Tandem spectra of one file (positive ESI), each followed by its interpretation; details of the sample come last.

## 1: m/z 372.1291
57.071 → 11 = C4H9+
59.050 → 10 = C3H7O+
69.071 → 4
74.097 → 100 = C4H12N+
89.060 → 5 = C4H9O2+
101.060 → 37 = C5H9O2+
109.065 → 4
110.060 → 6 = C6H8NO+
125.060 → 4
139.075 → 4 = C8H11O2+
173.096 → 4 = C12H13O+ (loss of C4H9NO8)
175.907 → 4
202.087 → 4
217.918 → 14
262.072 → 5 = C13H12NO5+ (loss of C3H10O4)
303.317 → 5
308.113 → 5 = C15H18NO6+ (loss of CH2O2 + H2O)
336.108 → 5
Call: Tentative composition C16H22NO9+. RT 2.3 min.

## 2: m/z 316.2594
57.071 → 11 = C4H9+
74.097 → 100 = C4H12N+
81.070 → 8 = C6H9+
95.050 → 5 = C6H7O+
98.097 → 19 = C6H12N+
116.107 → 13 = C6H14NO+
128.071 → 11 = C6H10NO2+ (loss of C10H24N2O)
163.999 → 5
198.149 → 34 = C11H20NO2+ (loss of C5H14N2O)
226.144 → 98
243.170 → 16
270.123 → 5
281.189 → 7
Call: Tentative composition C16H34N3O3+. This ion alone may not settle the call. RT 2.3 min.

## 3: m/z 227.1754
55.055 → 5 = C4H7+ (loss of C8H16N2O2)
81.070 → 1
83.086 → 7 = C6H11+ (loss of C6H12N2O2)
100.113 → 100 = C6H14N+ (loss of C6H9NO2)
139.087 → 1
163.075 → 1
167.070 → 1
181.085 → 1
181.101 → 2
182.118 → 2
183.149 → 1
199.112 → 2
199.153 → 3
209.165 → 17 = C12H21N2O+ (loss of H2O)
210.112 → 2
218.022 → 1
218.046 → 1
227.176 → 43 = C12H23N2O2+ precursor
Call: Tentatively 1,8-diazacyclotetradecane-2,7-dione, O=C1CCCCC(=O)NCCCCCCN1 (C12H22N2O2, [M+H]+). RT 2.4 min.
Candidates for C12H22N2O2 [M+H]+, with the chance of each: 1,8-diazacyclotetradecane-2,7-dione, O=C1CCCCC(=O)NCCCCCCN1: 0.63 | not listed: 0.37

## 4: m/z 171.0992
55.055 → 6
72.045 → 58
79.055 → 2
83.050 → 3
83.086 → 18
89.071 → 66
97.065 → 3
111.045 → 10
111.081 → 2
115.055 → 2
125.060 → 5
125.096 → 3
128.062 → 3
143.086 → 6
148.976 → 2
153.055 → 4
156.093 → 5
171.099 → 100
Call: Fragments with one fitting formula: 125.060 C7H9O2+, 111.045 C6H7O2+, 97.065 C6H9O+. Formula: undetermined. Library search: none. RT 2.4 min.

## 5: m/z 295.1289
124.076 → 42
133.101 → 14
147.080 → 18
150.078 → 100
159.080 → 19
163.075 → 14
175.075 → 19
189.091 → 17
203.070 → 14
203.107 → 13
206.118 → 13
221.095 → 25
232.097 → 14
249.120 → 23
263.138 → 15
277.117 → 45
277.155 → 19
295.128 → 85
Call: Fragments with one fitting formula: 150.078 C6H8N5+, 133.101 C10H13+, 124.076 C7H10NO+. Formula: undetermined. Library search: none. RT 2.4 min.

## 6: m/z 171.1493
55.055 → 10 = C4H7+ (loss of C5H12N2O)
72.045 → 89 = C3H6NO+ (loss of C6H13N)
79.055 → 3
83.050 → 4 = C5H7O+ (loss of C4H12N2)
83.086 → 25 = C6H11+ (loss of C3H8N2O)
89.071 → 100 = C3H9N2O+ (loss of C6H10)
89.940 → 3
97.065 → 4 = C6H9O+ (loss of C3H10N2)
109.065 → 4
111.045 → 10
115.054 → 3
128.062 → 4
130.966 → 3
143.086 → 7
147.945 → 3
148.977 → 7
156.094 → 6
171.149 → 85 = C9H19N2O+ precursor
Call: Likely formula C9H18N2O ([M+H]+, ion C9H19N2O+). RT 2.4 min.
Candidates for C9H18N2O [M+H]+, with the chance of each: 3-Cyclohexyl-1,1-dimethylurea, CN(C)C(=O)NC1CCCCC1: 0.14 | not listed: 0.86

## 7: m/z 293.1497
131.086 → 11 = C10H11+ (loss of C5H10N2O4)
145.065 → 11 = C10H9O+ (loss of C5H12N2O3)
159.080 → 14 = C11H11O+ (loss of C4H10N2O3)
173.096 → 9 = C12H13O+ (loss of C3H8N2O3)
175.112 → 9 = C12H15O+ (loss of C3H6N2O3)
187.075 → 12 = C12H11O2+ (loss of C3H10N2O2)
201.091 → 10 = C13H13O2+ (loss of C2H8N2O2)
204.102 → 10 = C12H14NO2+ (loss of C3H7NO2)
219.814 → 9
231.113 → 10 = C13H15N2O2+ (loss of C2H6O2)
231.150 → 11 = C14H19N2O+ (loss of CH2O3)
247.103 → 9
248.092 → 9 = C13H14NO4+ (loss of C2H7N)
261.122 → 17
265.155 → 16 = C14H21N2O3+ (loss of CO)
275.102 → 11
275.139 → 29 = C15H19N2O3+ (loss of H2O)
293.150 → 100 = C15H21N2O4+ precursor
Call: Tentative composition C15H21N2O4+. RT 2.4 min.

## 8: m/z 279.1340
119.086 → 12 = C9H11+ (loss of C5H8N2O4)
131.086 → 9 = C10H11+ (loss of C4H8N2O4)
145.065 → 9 = C10H9O+ (loss of C4H10N2O3)
145.101 → 13 = C11H13+ (loss of C3H6N2O4)
159.081 → 12 = C11H11O+ (loss of C3H8N2O3)
161.097 → 10 = C11H13O+ (loss of C3H6N2O3)
163.075 → 10 = C10H11O2+ (loss of C4H8N2O2)
173.061 → 9 = C11H9O2+ (loss of C3H10N2O2)
173.096 → 14 = C12H13O+ (loss of C2H6N2O3)
187.076 → 10 = C12H11O2+ (loss of C2H8N2O2)
187.113 → 9 = C13H15O+ (loss of CH4N2O3)
215.072 → 10 = C13H11O3+ (loss of CH8N2O)
216.103 → 8 = C13H14NO2+ (loss of CH5NO2)
233.080 → 10
234.113 → 11 = C13H16NO3+ (loss of CH3NO)
261.124 → 39 = C14H17N2O3+ (loss of H2O)
261.160 → 10
279.134 → 100 = C14H19N2O4+ precursor
Call: Tentative composition C14H19N2O4+. A better scan would help confirm this. RT 2.4 min.

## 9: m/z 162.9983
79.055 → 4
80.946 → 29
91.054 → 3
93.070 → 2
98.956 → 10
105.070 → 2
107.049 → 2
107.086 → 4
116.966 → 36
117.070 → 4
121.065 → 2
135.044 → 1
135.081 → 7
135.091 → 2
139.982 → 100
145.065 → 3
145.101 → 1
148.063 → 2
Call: Reads as inorganic or metal-containing ion. A better scan would help confirm this. RT 2.5 min.

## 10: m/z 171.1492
55.055 → 9 = C4H7+ (loss of C5H12N2O)
72.045 → 92 = C3H6NO+ (loss of C6H13N)
83.049 → 4 = C5H7O+ (loss of C4H12N2)
83.086 → 23 = C6H11+ (loss of C3H8N2O)
89.071 → 100 = C3H9N2O+ (loss of C6H10)
89.940 → 4
97.029 → 12
97.065 → 5 = C6H9O+ (loss of C3H10N2)
111.044 → 5
111.081 → 4
125.060 → 4
125.096 → 4
128.062 → 6
130.967 → 4
143.085 → 7
148.977 → 13
156.093 → 9
171.149 → 88 = C9H19N2O+ precursor
Call: Tentatively 3-Cyclohexyl-1,1-dimethylurea, CN(C)C(=O)NC1CCCCC1 (C9H18N2O, [M+H]+). RT 2.5 min.
Candidates for C9H18N2O [M+H]+, with the chance of each: 3-Cyclohexyl-1,1-dimethylurea, CN(C)C(=O)NC1CCCCC1: 0.54 | not listed: 0.46

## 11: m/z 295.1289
83.050 → 22 = C5H7O+
119.086 → 22 = C9H11+ (loss of C5H8N2O5)
124.076 → 24 = C7H10NO+ (loss of C7H9NO4)
138.091 → 43 = C8H12NO+ (loss of C6H7NO4)
147.081 → 28 = C10H11O+ (loss of C4H8N2O4)
149.096 → 22 = C10H13O+ (loss of C4H6N2O4)
159.080 → 23 = C11H11O+ (loss of C3H8N2O4)
161.060 → 26 = C10H9O2+ (loss of C4H10N2O3)
161.097 → 41 = C11H13O+ (loss of C3H6N2O4)
175.076 → 34 = C11H11O2+ (loss of C3H8N2O3)
189.092 → 35 = C12H13O2+ (loss of C2H6N2O3)
203.072 → 29 = C12H11O3+ (loss of C2H8N2O2)
203.107 → 24 = C13H15O2+ (loss of CH4N2O3)
217.087 → 26 = C13H13O3+ (loss of CH6N2O2)
218.114 → 42
249.122 → 24
277.117 → 53
295.129 → 100 = C14H19N2O5+ precursor
Call: Tentative composition C14H19N2O5+. RT 2.6 min.

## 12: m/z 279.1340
105.070 → 17 = C8H9+ (loss of C6H10N2O4)
111.044 → 20 = C6H7O2+ (loss of C8H12N2O2)
119.086 → 12 = C9H11+ (loss of C5H8N2O4)
131.086 → 12 = C10H11+ (loss of C4H8N2O4)
145.101 → 15 = C11H13+ (loss of C3H6N2O4)
159.080 → 12 = C11H11O+ (loss of C3H8N2O3)
159.117 → 12 = C12H15+ (loss of C2H4N2O4)
163.075 → 14 = C10H11O2+ (loss of C4H8N2O2)
173.096 → 13 = C12H13O+ (loss of C2H6N2O3)
188.107 → 14 = C12H14NO+ (loss of C2H5NO3)
191.070 → 13
219.064 → 21
229.097 → 13
233.081 → 13 = C13H13O4+ (loss of CH6N2)
234.112 → 12
247.108 → 26 = C13H15N2O3+ (loss of CH4O)
261.122 → 27
279.134 → 100 = C14H19N2O4+ precursor
Call: Tentative composition C14H19N2O4+. RT 2.6 min.

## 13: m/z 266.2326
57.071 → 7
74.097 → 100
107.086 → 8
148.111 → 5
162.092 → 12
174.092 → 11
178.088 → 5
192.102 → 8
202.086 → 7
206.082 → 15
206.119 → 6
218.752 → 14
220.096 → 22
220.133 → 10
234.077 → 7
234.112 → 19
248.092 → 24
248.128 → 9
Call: Tentative composition C13H32NO4+. The call may need more than this one scan. RT 2.6 min.

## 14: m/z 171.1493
55.055 → 9 = C4H7+ (loss of C5H12N2O)
72.045 → 83 = C3H6NO+ (loss of C6H13N)
83.050 → 4
83.086 → 27 = C6H11+ (loss of C3H8N2O)
89.071 → 100 = C3H9N2O+ (loss of C6H10)
89.940 → 3
97.029 → 9
97.065 → 3
107.951 → 3
111.045 → 8
111.081 → 4
125.060 → 4
128.062 → 5
130.966 → 4
143.086 → 8
148.977 → 10
156.094 → 5
171.149 → 83 = C9H19N2O+ precursor
Call: Tentatively 3-Cyclohexyl-1,1-dimethylurea, CN(C)C(=O)NC1CCCCC1 (C9H18N2O, [M+H]+). RT 2.6 min.
Candidates for C9H18N2O [M+H]+, with the chance of each: 3-Cyclohexyl-1,1-dimethylurea, CN(C)C(=O)NC1CCCCC1: 0.54 | not listed: 0.46

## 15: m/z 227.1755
55.055 → 6 = C4H7+ (loss of C8H16N2O2)
83.086 → 6 = C6H11+ (loss of C6H12N2O2)
93.070 → 3
100.112 → 100 = C6H14N+ (loss of C6H9NO2)
121.065 → 3
125.024 → 3
135.081 → 3
139.076 → 2
143.085 → 2
163.075 → 2
167.070 → 4
181.086 → 4
181.101 → 3
199.076 → 3
199.111 → 3
209.165 → 17 = C12H21N2O+ (loss of H2O)
218.041 → 6
227.176 → 21 = C12H23N2O2+ precursor
Call: Likely formula C12H22N2O2 ([M+H]+, ion C12H23N2O2+). RT 2.7 min.

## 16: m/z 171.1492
55.055 → 9 = C4H7+ (loss of C5H12N2O)
72.045 → 83 = C3H6NO+ (loss of C6H13N)
79.054 → 3
83.086 → 25 = C6H11+ (loss of C3H8N2O)
89.071 → 100 = C3H9N2O+ (loss of C6H10)
93.070 → 4 = C7H9+ (loss of C2H10N2O)
97.065 → 7 = C6H9O+ (loss of C3H10N2)
107.086 → 4 = C8H11+ (loss of CH8N2O)
111.045 → 5
111.081 → 8 = C7H11O+ (loss of C2H8N2)
125.060 → 4
125.096 → 7 = C8H13O+ (loss of CH6N2)
128.062 → 4
143.085 → 9
148.977 → 12
153.091 → 5
156.094 → 8
171.149 → 84 = C9H19N2O+ precursor
Call: Tentatively 3-Cyclohexyl-1,1-dimethylurea, CN(C)C(=O)NC1CCCCC1 (C9H18N2O, [M+H]+). RT 2.7 min.
Candidates for C9H18N2O [M+H]+, with the chance of each: 3-Cyclohexyl-1,1-dimethylurea, CN(C)C(=O)NC1CCCCC1: 0.64 | not listed: 0.36

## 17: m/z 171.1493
55.055 → 10 = C4H7+ (loss of C5H12N2O)
72.045 → 77 = C3H6NO+ (loss of C6H13N)
83.049 → 4
83.086 → 25 = C6H11+ (loss of C3H8N2O)
89.072 → 100 = C3H9N2O+ (loss of C6H10)
89.940 → 3
97.065 → 3
107.086 → 3
111.044 → 6
111.081 → 3
125.060 → 4
125.096 → 4 = C8H13O+ (loss of CH6N2)
128.062 → 6
130.967 → 3
143.085 → 9
148.978 → 9
156.094 → 9
171.149 → 84 = C9H19N2O+ precursor
Call: Likely formula C9H18N2O ([M+H]+, ion C9H19N2O+). RT 2.8 min.
Candidates for C9H18N2O [M+H]+, with the chance of each: 3-Cyclohexyl-1,1-dimethylurea, CN(C)C(=O)NC1CCCCC1: 0.14 | not listed: 0.86

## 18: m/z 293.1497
131.085 → 12 = C10H11+ (loss of C5H10N2O4)
145.101 → 12
157.101 → 15 = C12H13+ (loss of C3H8N2O4)
159.080 → 19 = C11H11O+ (loss of C4H10N2O3)
173.096 → 14
175.099 → 12 = C11H13NO+•
187.075 → 13
201.091 → 18 = C13H13O2+ (loss of C2H8N2O2)
217.788 → 14
220.096 → 19
230.118 → 12 = C14H16NO2+ (loss of CH5NO2)
233.083 → 11
247.094 → 17
247.144 → 16 = C14H19N2O2+ (loss of CH2O2)
248.128 → 51 = C14H18NO3+ (loss of CH3NO)
275.101 → 13
275.138 → 30
293.149 → 100 = C15H21N2O4+ precursor
Call: The ion is C15H21N2O4+. A better scan would help confirm this. RT 2.9 min.
Candidates for C15H20N2O4 [M+H]+, with the chance of each: Bripiodionen, CC(C)C1OC(=C2C(=O)C(CC(N)=O)N=C2O)C=CC1C: 0.10 | Epiderstatin, CC1CC(C)C(O)=NC1=CC(=O)CC1CC(=O)N=C(O)C1: 0.09 | not listed: 0.81

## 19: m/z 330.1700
74.097 → 73 = C4H12N+
79.063 → 5
102.055 → 6 = C4H8NO2+
131.085 → 7 = C10H11+ (loss of C9H13NO4)
177.091 → 8 = C11H13O2+ (loss of C8H11NO2)
218.176 → 27
242.090 → 6
267.122 → 7
270.150 → 22 = C17H20NO2+ (loss of C2H4O2)
303.320 → 7
312.161 → 33 = C19H22NO3+ (loss of H2O)
330.170 → 100 = C19H24NO4+ precursor
Call: Likely formula C19H23NO4 ([M+H]+, ion C19H24NO4+). RT 2.9 min.
Candidates for C19H23NO4 [M+H]+, with the chance of each: COc1ccc(-c2ccc(CCC(=O)O)n2CC2CCCO2)cc1: 0.10 | Naloxol, C=CCN1CCC23c4c5ccc(O)c4OC2C(O)CCC3(O)C1C5: 0.08 | O=C(O)CCc1ccc(-c2ccc(CO)cc2)n1CC1CCCO1 (in silico): 0.05 | Cc1ccc(-c2ccc(CCC(=O)O)n2CC2CCCO2)cc1O (in silico): 0.03 | not listed: 0.74

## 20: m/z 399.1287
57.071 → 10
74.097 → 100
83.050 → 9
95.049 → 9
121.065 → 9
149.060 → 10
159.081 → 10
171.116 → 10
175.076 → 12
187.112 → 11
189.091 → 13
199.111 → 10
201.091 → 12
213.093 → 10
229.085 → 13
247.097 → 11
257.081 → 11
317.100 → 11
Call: Tentative composition C18H23O10+. A better scan would help confirm this. RT 3.0 min.

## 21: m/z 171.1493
55.055 → 9 = C4H7+ (loss of C5H12N2O)
71.050 → 11 = C4H7O+ (loss of C5H12N2)
72.045 → 85 = C3H6NO+ (loss of C6H13N)
83.086 → 24 = C6H11+ (loss of C3H8N2O)
89.071 → 100 = C3H9N2O+ (loss of C6H10)
89.940 → 4
97.029 → 4
97.065 → 4
100.112 → 3
107.086 → 5 = C8H11+ (loss of CH8N2O)
111.044 → 4
111.081 → 6 = C7H11O+ (loss of C2H8N2)
125.096 → 4
128.062 → 6
143.086 → 10
148.977 → 12
156.094 → 9
171.149 → 84 = C9H19N2O+ precursor
Call: Likely formula C9H18N2O ([M+H]+, ion C9H19N2O+). RT 3.1 min.
Candidates for C9H18N2O [M+H]+, with the chance of each: 3-Cyclohexyl-1,1-dimethylurea, CN(C)C(=O)NC1CCCCC1: 0.23 | not listed: 0.77

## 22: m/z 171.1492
55.055 → 12 = C4H7+ (loss of C5H12N2O)
72.045 → 84 = C3H6NO+ (loss of C6H13N)
83.086 → 26 = C6H11+ (loss of C3H8N2O)
89.071 → 100 = C3H9N2O+ (loss of C6H10)
89.940 → 4
99.044 → 3
107.086 → 4 = C8H11+ (loss of CH8N2O)
111.044 → 4
111.081 → 4
125.096 → 5 = C8H13O+ (loss of CH6N2)
128.062 → 6
130.967 → 4
139.040 → 3
143.085 → 12
148.977 → 15
153.092 → 3
156.094 → 14
171.149 → 89 = C9H19N2O+ precursor
Call: Tentatively 3-Cyclohexyl-1,1-dimethylurea, CN(C)C(=O)NC1CCCCC1 (C9H18N2O, [M+H]+). RT 3.2 min.
Candidates for C9H18N2O [M+H]+, with the chance of each: 3-Cyclohexyl-1,1-dimethylurea, CN(C)C(=O)NC1CCCCC1: 0.54 | not listed: 0.46

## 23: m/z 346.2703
57.071 → 8 = C4H9+
74.097 → 100 = C4H12N+
111.045 → 5 = C6H7O2+
114.092 → 63 = C6H12NO+
119.086 → 5 = C9H11+
142.085 → 5
175.074 → 5
185.096 → 4 = C13H13O+ (loss of C4H23N3O3)
219.103 → 5
219.882 → 8
219.905 → 8
224.129 → 4
241.154 → 17
273.181 → 12 = C13H25N2O4+ (loss of C4H11N)
293.103 → 5
300.090 → 6
300.128 → 9
328.086 → 5
Call: Tentative composition C17H36N3O4+. This ion alone may not settle the call. RT 3.2 min.

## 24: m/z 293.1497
119.086 → 10 = C9H11+ (loss of C6H10N2O4)
124.076 → 11 = C7H10NO+ (loss of C8H11NO3)
131.086 → 9 = C10H11+ (loss of C5H10N2O4)
157.101 → 11 = C12H13+ (loss of C3H8N2O4)
159.080 → 12 = C11H11O+ (loss of C4H10N2O3)
159.117 → 10 = C12H15+ (loss of C3H6N2O4)
173.096 → 14 = C12H13O+ (loss of C3H8N2O3)
175.112 → 9 = C12H15O+ (loss of C3H6N2O3)
187.076 → 9 = C12H11O2+ (loss of C3H10N2O2)
187.112 → 11 = C13H15O+ (loss of C2H6N2O3)
201.092 → 10 = C13H13O2+ (loss of C2H8N2O2)
203.108 → 8 = C13H15O2+ (loss of C2H6N2O2)
206.118 → 9 = C12H16NO2+ (loss of C3H5NO2)
219.101 → 12
229.087 → 9 = C14H13O3+ (loss of CH8N2O)
247.095 → 11
275.137 → 14
293.150 → 100 = C15H21N2O4+ precursor
Call: Tentative composition C15H21N2O4+. RT 3.2 min.

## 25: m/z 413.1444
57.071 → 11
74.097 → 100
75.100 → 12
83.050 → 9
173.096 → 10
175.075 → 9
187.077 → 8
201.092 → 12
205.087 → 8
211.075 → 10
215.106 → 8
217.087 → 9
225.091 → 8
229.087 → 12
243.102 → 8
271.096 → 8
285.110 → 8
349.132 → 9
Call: Tentative composition C19H25O10+. Much of the strong signal is not assigned to this ion. RT 3.2 min.

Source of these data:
Source given for the study: environmental samples
Instrument: Q Exactive HF
Preparation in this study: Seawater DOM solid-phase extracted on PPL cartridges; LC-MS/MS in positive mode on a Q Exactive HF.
Sample metadata: setting: incubation experiment E2; material: seawater dissolved organic matter; method: LC-MS/MS positive mode, Q Exactive HF; extract: PPL solid-phase extraction
Data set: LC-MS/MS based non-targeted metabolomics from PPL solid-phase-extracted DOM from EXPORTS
